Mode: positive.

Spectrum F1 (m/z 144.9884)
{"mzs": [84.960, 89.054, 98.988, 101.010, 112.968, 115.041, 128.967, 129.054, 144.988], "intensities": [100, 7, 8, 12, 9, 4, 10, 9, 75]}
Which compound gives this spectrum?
Likely inorganic or metal-containing ion. Retention 12.6 min.

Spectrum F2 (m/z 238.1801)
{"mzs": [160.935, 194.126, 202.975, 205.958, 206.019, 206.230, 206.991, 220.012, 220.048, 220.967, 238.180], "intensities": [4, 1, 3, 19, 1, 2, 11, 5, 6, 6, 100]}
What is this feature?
Best ion formula, uncertain: C12H25NNaO2+. This ion alone may not settle the call. Retention 12.6 min.

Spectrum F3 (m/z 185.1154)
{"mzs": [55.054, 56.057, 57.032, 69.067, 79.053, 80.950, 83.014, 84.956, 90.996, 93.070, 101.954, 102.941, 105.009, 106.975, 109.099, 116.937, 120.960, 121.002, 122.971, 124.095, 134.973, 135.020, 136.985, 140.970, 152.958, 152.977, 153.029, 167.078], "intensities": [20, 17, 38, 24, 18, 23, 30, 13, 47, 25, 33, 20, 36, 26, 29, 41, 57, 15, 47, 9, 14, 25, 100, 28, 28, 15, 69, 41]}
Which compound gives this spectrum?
Unknown. Retention 12.7 min.

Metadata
Acquired on: 6545 Q-TOF LC/MS
This injection: run type: blank
Study: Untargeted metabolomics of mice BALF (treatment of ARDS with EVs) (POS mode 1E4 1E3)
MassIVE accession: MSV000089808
